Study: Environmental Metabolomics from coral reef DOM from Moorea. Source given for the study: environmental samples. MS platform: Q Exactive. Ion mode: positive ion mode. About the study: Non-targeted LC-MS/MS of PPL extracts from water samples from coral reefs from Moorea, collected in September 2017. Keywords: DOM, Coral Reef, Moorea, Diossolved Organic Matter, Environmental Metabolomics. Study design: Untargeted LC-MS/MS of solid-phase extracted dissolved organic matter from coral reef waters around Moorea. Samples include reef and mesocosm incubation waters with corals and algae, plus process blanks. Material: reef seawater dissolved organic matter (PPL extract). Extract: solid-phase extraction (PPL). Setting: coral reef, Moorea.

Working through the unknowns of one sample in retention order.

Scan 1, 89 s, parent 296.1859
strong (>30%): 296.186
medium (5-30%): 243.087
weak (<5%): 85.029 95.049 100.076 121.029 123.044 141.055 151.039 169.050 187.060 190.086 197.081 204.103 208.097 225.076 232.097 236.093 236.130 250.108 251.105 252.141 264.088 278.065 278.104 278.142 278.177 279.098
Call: Ion formula C16H26NO4+; adduct and structure open. This scan alone may not settle the call.

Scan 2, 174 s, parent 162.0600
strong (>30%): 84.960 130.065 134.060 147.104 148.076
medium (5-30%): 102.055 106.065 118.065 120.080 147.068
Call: Fragments with one fitting formula: 102.055 C4H8NO2+.

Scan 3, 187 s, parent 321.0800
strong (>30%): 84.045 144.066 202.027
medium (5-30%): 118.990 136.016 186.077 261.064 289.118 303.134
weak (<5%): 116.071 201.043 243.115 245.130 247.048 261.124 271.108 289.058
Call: Fragments with one fitting formula: 144.066 C6H10NO3+, 84.045 C4H6NO+.

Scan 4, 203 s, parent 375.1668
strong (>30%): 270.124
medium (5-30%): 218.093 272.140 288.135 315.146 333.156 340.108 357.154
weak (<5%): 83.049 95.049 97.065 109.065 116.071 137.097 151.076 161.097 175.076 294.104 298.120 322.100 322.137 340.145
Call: Losses from the precursor: C2H2O to 333.156. Ranked ion formulas (unconfirmed): C18H23N4O5+ (score 0.75, explains 81%). If right, neutral C18H22N4O5, [M+H]+. If C18H23N4O5+: fragments: 333.156 C16H21N4O4+, 315.146 C16H19N4O3+, 298.120 C16H16N3O3+, 288.135 C15H18N3O3+, 272.140 C15H18N3O2+, 270.124 C15H16N3O2+, 218.093 C11H12N3O2+, 116.071 C5H10NO2+, 95.049 C6H7O+.

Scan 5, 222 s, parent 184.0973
strong (>30%): 124.076 [C7H10NO+] 152.071 [C8H10NO2+]
medium (5-30%): 110.060 [C6H8NO+]
weak (<5%): 142.087 [C7H12NO2+] 170.045 184.097 [C9H14NO3+ (precursor)]
Call: Likely formula C9H13NO3 ([M+H]+, ion C9H14NO3+).

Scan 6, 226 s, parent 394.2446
strong (>30%): 236.150 [C10H22NO5+] 362.218 [C17H32NO7+]
medium (5-30%): 144.102 [C7H14NO2+] 312.182 [C16H26NO5+] 330.193 344.208 [C17H30NO6+]
weak (<5%): 309.134 376.145
Call: Likely formula C18H35NO8 ([M+H]+, ion C18H36NO8+).

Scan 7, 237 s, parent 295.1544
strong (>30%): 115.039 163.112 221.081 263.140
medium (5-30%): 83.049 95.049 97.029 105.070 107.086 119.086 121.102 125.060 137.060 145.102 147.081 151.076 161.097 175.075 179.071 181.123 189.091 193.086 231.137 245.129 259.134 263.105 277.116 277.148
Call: Losses from the precursor: 2 H2O to 259.134, C5H8O4 to 163.112. Fragments with one fitting formula: 163.112 C11H15O+, 151.076 C9H11O2+, 137.060 C8H9O2+, 125.060 C7H9O2+, 121.102 C9H13+, 119.086 C9H11+, 115.039 C5H7O3+, 107.086 C8H11+, 105.070 C8H9+, 97.029 C5H5O2+, 95.049 C6H7O+, 83.049 C5H7O+.

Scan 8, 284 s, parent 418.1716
strong (>30%): 95.049 [C6H7O+] 189.092 [C12H13O2+] 217.087 219.102 [C13H15O3+] 231.102 245.118 [C15H17O3+] 259.097 [C15H15O4+] 273.112 [C16H17O4+] 277.107 [C15H17O5+] 287.091 [C16H15O5+] 287.128 [C17H19O4+] 291.123 [C16H19O5+] 305.102 [C16H17O6+] 305.138 [C17H21O5+] 319.117 [C17H19O6+] 319.155 323.112 [C16H19O7+] 333.097 [C17H17O7+] 333.134 337.128 [C17H21O7+] 347.150 351.108 [C17H19O8+] 355.139 [C17H23O8+] 365.123 [C18H21O8+] 365.161 369.116 383.131 383.171
Call: Likely formula C18H24O10 ([M+NH4]+, ion C18H28NO10+).

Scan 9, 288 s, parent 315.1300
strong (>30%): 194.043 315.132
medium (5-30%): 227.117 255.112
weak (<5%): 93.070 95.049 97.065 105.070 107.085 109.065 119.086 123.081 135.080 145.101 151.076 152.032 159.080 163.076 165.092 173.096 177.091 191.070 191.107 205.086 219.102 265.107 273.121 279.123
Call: Fragments with one fitting formula: 151.076 C9H11O2+, 135.080 C9H11O+, 123.081 C8H11O+, 119.086 C9H11+, 109.065 C7H9O+, 107.085 C8H11+, 105.070 C8H9+, 97.065 C6H9O+, 95.049 C6H7O+, 93.070 C7H9+.

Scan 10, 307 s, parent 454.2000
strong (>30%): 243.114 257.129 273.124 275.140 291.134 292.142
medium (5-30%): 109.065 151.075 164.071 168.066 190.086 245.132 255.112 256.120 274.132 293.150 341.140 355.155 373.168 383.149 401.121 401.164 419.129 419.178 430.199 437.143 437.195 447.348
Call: Fragments with one fitting formula: 168.066 C8H10NO3+, 109.065 C7H9O+.

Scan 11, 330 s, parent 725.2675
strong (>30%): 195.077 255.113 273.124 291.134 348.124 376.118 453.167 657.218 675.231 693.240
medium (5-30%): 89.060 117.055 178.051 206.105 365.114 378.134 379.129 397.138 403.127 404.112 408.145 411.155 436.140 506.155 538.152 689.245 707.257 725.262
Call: Losses from the precursor: H2O to 707.257, CH4O to 693.240. Fragments with one fitting formula: 117.055 C5H9O3+, 89.060 C4H9O2+. Ranked ion formulas (unconfirmed): C35H41N4O13+ (score 0.25, explains 100%).

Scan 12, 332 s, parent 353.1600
strong (>30%): 105.070 [C8H9+] 144.066 145.069 145.101 157.101 [C12H13+] 159.117 [C12H15+] 161.097 [C11H13O+] 171.117 [C13H15+] 173.096 [C12H13O+] 187.076 [C12H11O2+] 187.112 [C13H15O+] 188.108 189.111 201.092 [C13H13O2+] 201.128 [C14H17O+] 215.107 [C14H15O2+] 229.123 [C15H17O2+] 248.148 257.118 [C16H17O3+] 271.133 [C17H19O3+] 275.129 289.144 [C17H21O4+] 307.156 308.170 317.139 [C18H21O5+] 321.145 335.150 [C18H23O6+] 353.162 [C18H25O7+ (precursor)]
Call: Ion formula probably C18H25O7+.

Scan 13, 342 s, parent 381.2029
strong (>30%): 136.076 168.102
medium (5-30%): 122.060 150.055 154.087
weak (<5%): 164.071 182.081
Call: Fragments with one fitting formula: 168.102 C9H14NO2+, 154.087 C8H12NO2+, 136.076 C8H10NO+, 122.060 C7H8NO+. Ranked ion formulas (unconfirmed): C19H29N2O6+ (score 0.43, explains 82%).

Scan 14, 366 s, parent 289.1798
strong (>30%): 105.070 [C8H9+] 107.086 [C8H11+] 114.092 115.076 [C6H11O2+] 115.095 119.086 [C9H11+] 133.101 [C10H13+] 143.086 [C11H11+] 145.102 157.102 [C12H13+] 161.096 [C11H13O+] 169.102 [C13H13+] 183.118 [C14H15+] 197.133 [C15H17+] 207.121 211.149 [C16H19+] 215.144 [C15H19O+] 225.132 229.121 229.160 [C16H21O+] 239.145 257.155 271.170 [C18H23O2+] 289.181 [C18H25O3+ (precursor)]
medium (5-30%): 131.086 [C10H11+] 173.096 [C12H13O+] 187.112 [C13H15O+] 215.107 [C14H15O2+]
Call: Ion formula C18H25O3+; adduct and structure open.

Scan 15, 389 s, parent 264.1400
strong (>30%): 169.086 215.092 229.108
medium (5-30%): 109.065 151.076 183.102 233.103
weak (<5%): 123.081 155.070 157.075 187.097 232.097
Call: Fragments with one fitting formula: 109.065 C7H9O+.

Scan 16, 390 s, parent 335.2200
strong (>30%): 81.070 [C6H9+] 93.070 [C7H9+] 95.086 [C7H11+] 105.070 [C8H9+] 107.086 [C8H11+] 109.101 [C8H13+] 119.086 [C9H11+] 131.086 [C10H11+] 133.101 [C10H13+] 145.101 157.102 [C12H13+] 159.081 [C11H11O+] 159.117 [C12H15+] 171.117 [C13H15+] 173.096 [C12H13O+] 183.117 [C14H15+] 185.133 187.112 197.133 [C15H17+] 215.107 229.123 243.138 257.153 289.144 299.164 299.201 317.139 317.175
Call: Ion formula probably C18H32NaO4+. This spectrum alone may not be enough to confirm it.

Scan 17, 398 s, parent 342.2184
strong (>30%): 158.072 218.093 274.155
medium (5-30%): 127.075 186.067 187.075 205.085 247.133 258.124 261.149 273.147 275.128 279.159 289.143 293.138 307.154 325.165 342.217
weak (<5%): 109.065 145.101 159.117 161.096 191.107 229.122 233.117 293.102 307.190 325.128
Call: Losses from the precursor: C5H8 to 274.155. Ranked ion formulas (unconfirmed): C20H28N3O2+ (score 0.78, explains 63%). If right, neutral C20H27N3O2, [M+H]+. If C20H28N3O2+: fragment formulas: 274.155 C15H20N3O2+, 258.124 C14H16N3O2+, 229.122 C15H17O2+, 218.093 C11H12N3O2+, 191.107 C12H15O2+, 186.067 C10H8N3O+, 161.096 C11H13O+, 159.117 C12H15+, 158.072 C9H8N3+, 127.075 C7H11O2+, 109.065 C7H9O+.

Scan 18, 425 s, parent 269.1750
strong (>30%): 93.070 [C7H9+] 95.086 [C7H11+] 107.086 [C8H11+] 119.086 [C9H11+] 121.101 [C9H13+] 123.081 [C8H11O+] 131.086 [C10H11+] 133.101 [C10H13+] 135.081 [C9H11O+] 145.101 149.096 [C10H13O+] 159.081 159.117 [C12H15+] 163.076 163.112 [C11H15O+] 167.107 [C10H15O2+] 173.096 [C12H13O+] 173.133 [C13H17+] 177.091 181.122 [C11H17O2+] 191.107 [C12H15O2+] 195.102 [C11H15O3+] 209.117 [C12H17O3+] 219.102 219.138 [C14H19O2+] 233.154 [C15H21O2+] 237.112 251.164 [C15H23O3+]
Call: Ion formula C15H25O4+; adduct and structure open.

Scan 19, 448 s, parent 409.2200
strong (>30%): 105.070 [C8H9+] 109.101 [C8H13+] 119.086 [C9H11+] 131.086 [C10H11+] 143.086 [C11H11+] 145.101 147.081 [C10H11O+] 157.102 [C12H13+] 163.076 [C10H11O2+] 175.076 [C11H11O2+] 177.091 [C11H13O2+] 183.117 [C14H15+] 185.133 [C14H17+] 187.076 [C12H11O2+] 197.133 [C15H17+] 201.091 [C13H13O2+] 203.107 [C13H15O2+] 209.133 [C16H17+] 227.144 229.123 239.180 [C18H23+] 243.139 255.139 [C17H19O2+] 267.175 [C19H23O+] 285.185 [C19H25O2+] 287.165 [C18H23O3+] 295.169 313.180 [C20H25O3+]
Call: Ion formula probably C20H34NaO7+. Another ion of the same compound would help confirm this.
